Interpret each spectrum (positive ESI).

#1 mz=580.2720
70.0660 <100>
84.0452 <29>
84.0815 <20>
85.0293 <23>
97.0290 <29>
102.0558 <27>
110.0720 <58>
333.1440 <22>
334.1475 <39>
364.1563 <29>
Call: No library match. No confident formula. Small ions: 110.0720 C5H8N3+, 102.0558 C4H8NO2+, 97.0290 C5H5O2+, 85.0293 C4H5O2+, 84.0815 C5H10N+, 84.0452 C4H6NO+, 70.0660 C4H8N+. Eluted at 354 s.

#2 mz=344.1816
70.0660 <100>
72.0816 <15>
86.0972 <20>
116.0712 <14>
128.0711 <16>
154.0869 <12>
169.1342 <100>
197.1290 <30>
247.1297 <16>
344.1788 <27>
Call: [M+H]+ of C15H25N3O6; a weak lead is Pro-Val-Glu, CC(C)C(NC(=O)C1CCCN1)C(=O)NC(CCC(=O)O)C(=O)O or something close to it. Eluted at 354 s.
Fragment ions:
70.0660 C4H8N+
72.0816 C4H10N+
86.0972 C5H12N+
116.0712 C5H10NO2+
128.0711 C6H10NO2+
154.0869 C8H12NO2+ (C7H14N2O4 lost)
169.1342 C9H17N2O+ (C6H9NO5 lost)
197.1290 C10H17N2O2+ (C5H9NO4 lost)
247.1297 C10H19N2O5+ (C5H7NO lost)

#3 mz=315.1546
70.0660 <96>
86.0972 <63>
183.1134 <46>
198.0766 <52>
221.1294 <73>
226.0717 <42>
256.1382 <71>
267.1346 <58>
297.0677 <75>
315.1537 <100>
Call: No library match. No confident formula. Mass differences fit C5H8O4 to 183.1134. Small ions: 86.0972 C5H12N+, 70.0660 C4H8N+. Eluted at 355 s.

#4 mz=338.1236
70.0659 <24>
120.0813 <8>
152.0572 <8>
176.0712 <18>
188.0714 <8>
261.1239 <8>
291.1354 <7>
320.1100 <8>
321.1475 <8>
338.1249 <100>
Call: Tentative composition C16H20NO7+. Another ion of the same compound would help confirm this. Eluted at 355 s.
Fragment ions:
70.0659 C4H8N+
120.0813 C8H10N+
176.0712 C10H10NO2+ (C6H10O5 lost)
188.0714 C11H10NO2+ (C5H10O5 lost)
338.1249 C16H20NO7+ (precursor)

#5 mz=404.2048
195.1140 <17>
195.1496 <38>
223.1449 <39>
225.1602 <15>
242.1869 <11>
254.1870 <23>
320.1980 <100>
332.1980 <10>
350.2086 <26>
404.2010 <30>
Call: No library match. No confident formula. Eluted at 355 s.

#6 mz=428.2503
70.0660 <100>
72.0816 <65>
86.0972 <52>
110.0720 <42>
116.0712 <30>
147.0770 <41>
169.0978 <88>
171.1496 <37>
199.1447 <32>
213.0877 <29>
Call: Ion C19H34N5O6+, likely [M+H]+ of C19H33N5O6; structure open. Eluted at 355 s.
Fragment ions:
70.0660 C4H8N+
72.0816 C4H10N+
86.0972 C5H12N+
110.0720 C5H8N3+
116.0712 C5H10NO2+
147.0770 C5H11N2O3+
169.0978 C8H13N2O2+
171.1496 C9H19N2O+
199.1447 C10H19N2O2+
213.0877 C9H13N2O4+

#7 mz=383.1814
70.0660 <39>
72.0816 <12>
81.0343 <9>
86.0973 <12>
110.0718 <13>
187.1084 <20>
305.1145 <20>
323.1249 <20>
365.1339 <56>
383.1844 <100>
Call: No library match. No confident formula. Small ions: 110.0718 C5H8N3+, 86.0973 C5H12N+, 81.0343 C5H5O+, 72.0816 C4H10N+, 70.0660 C4H8N+. Eluted at 355 s.

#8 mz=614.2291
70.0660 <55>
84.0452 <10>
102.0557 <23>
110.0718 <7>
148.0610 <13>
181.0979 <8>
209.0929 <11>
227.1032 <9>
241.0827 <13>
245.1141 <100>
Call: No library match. No confident formula. Small ions: 110.0718 C5H8N3+, 102.0557 C4H8NO2+, 84.0452 C4H6NO+, 70.0660 C4H8N+. Eluted at 355 s.

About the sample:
Source given for the study: cereal vinegar sediment (food)
Instrument: Q Exactive HF-X
Method: positive mode, HSS T3, Q Exactive HF-X
Material: cereal vinegar sediment
Extract: 80% methanol
Dataset: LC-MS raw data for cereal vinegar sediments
Tags: cereal vinegar sediment, LC-MS
